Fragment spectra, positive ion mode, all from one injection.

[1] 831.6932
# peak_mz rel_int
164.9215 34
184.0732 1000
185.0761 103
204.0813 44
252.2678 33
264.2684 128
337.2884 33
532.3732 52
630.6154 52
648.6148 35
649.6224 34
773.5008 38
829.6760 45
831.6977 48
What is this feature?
Best ion formula, uncertain: C47H96N2O7P+. It comes off at 7.7 min.
Peaks:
m/z 831.6977 C47H96N2O7P+ precursor
m/z 264.2684 C18H34N+
m/z 204.0813 C15H10N+

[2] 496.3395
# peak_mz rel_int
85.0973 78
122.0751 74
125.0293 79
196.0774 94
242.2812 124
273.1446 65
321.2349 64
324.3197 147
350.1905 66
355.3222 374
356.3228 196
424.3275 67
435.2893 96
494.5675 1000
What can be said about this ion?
Best ion formula, uncertain: C24H51NO7P+. It comes off at 7.8 min.

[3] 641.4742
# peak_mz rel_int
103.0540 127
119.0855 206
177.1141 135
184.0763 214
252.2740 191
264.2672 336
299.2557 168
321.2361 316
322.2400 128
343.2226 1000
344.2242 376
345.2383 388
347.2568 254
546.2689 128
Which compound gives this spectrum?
Low-mass fragments fit 119.0855 C9H11+, 103.0540 C8H7+. Formula: undetermined. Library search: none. It comes off at 7.9 min.

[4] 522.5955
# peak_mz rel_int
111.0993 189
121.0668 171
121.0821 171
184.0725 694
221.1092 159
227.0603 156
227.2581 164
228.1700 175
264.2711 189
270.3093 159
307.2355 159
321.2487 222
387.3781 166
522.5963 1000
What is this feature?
Formula: undetermined. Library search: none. It comes off at 8.0 min.

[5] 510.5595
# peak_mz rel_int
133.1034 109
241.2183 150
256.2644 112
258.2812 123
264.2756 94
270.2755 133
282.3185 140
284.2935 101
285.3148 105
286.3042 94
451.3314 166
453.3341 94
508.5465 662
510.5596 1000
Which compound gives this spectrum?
Best ion formula, uncertain: C34H72NO+. A better scan would help confirm this. It comes off at 8.6 min.

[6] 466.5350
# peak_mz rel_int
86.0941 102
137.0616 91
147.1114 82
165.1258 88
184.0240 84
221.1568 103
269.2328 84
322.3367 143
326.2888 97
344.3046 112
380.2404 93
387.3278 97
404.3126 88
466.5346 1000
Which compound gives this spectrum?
Best ion formula, uncertain: C32H68N+. A better scan would help confirm this. It comes off at 9.1 min.

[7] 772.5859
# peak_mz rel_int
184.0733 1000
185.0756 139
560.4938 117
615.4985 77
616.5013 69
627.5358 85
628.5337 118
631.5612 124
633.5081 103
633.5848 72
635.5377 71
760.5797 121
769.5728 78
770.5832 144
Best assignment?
Best ion formula, uncertain: C43H83NO8P+. Class: Glycerophospholipids. It comes off at 9.4 min.
Peaks:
m/z 635.5377 C36H76O6P+ (loss of C7H7NO2)
m/z 633.5848 C41H77O4+ (loss of C2H6NO4P)
m/z 628.5337 C40H70NO4+ (loss of C3H13O4P)
m/z 627.5358 C41H71O4+ (loss of C2H12NO4P)

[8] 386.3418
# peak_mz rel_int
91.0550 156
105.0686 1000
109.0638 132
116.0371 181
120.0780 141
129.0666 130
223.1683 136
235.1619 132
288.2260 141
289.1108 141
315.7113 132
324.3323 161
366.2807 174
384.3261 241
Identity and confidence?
Low-mass fragments fit 91.0550 C7H7+. Formula: undetermined. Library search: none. It comes off at 9.7 min.

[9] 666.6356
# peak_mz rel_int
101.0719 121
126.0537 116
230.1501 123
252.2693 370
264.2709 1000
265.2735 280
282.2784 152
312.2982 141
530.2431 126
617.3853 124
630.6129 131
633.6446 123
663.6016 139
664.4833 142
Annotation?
Ion formula C42H84NO4+; adduct and structure open. A better scan would help confirm this. It comes off at 9.7 min.

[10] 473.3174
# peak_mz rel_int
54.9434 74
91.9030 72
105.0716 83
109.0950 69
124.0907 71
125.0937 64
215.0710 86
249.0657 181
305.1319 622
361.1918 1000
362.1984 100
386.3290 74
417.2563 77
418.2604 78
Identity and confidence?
Best ion formula, uncertain: C29H46O3P+. It comes off at 10.0 min.
Peaks:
m/z 417.2563 C25H38O3P+ (loss of C4H8)
m/z 361.1918 C21H30O3P+ (loss of C8H16)
m/z 305.1319 C17H22O3P+ (loss of C12H24)

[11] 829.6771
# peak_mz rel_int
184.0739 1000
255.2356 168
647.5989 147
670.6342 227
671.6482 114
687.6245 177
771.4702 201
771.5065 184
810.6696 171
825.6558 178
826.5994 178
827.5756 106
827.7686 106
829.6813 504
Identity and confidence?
Best ion formula, uncertain: C47H94N2O7P+. A better scan would help confirm this. It comes off at 10.4 min.

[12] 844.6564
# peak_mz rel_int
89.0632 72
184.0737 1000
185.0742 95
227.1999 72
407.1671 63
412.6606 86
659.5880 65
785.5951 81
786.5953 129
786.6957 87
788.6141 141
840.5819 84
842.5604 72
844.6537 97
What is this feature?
Best ion formula, uncertain: C51H91NO6P+. It comes off at 10.4 min.
Peaks:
m/z 844.6537 C51H91NO6P+ precursor
m/z 786.5953 C48H83O6P+•
m/z 227.1999 C14H27O2+

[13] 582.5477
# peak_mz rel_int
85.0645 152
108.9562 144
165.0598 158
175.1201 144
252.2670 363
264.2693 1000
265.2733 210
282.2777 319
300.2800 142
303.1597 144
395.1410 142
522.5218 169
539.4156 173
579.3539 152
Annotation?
A weak lead: Cer 36:1;O3, C36H71NO4, [M+H]+. It comes off at 10.8 min.

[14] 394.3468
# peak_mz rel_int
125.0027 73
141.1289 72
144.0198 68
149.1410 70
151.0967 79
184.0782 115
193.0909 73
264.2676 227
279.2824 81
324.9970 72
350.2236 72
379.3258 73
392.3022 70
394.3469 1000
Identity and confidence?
Ion formula C28H44N+; adduct and structure open. A better scan would help confirm this. It comes off at 10.9 min.

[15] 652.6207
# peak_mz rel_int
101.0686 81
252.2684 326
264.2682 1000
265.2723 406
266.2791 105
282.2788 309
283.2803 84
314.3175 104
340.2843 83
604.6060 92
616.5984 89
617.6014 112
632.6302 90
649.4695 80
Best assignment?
Likely formula C41H81NO4 ([M+H]+, ion C41H82NO4+). A better scan would help confirm this. It comes off at 11.3 min.
Peaks:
m/z 604.6060 C40H78NO2+ (loss of CH4O2)
m/z 340.2843 C20H38NO3+
m/z 282.2788 C18H36NO+
m/z 264.2682 C18H34N+
m/z 252.2684 C17H34N+

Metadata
Organism listed for the study: Homo sapiens
Mass spectrometer: maXis
Material: fermented food
Food sample: FF5
Project: CF Sputum vs. Food
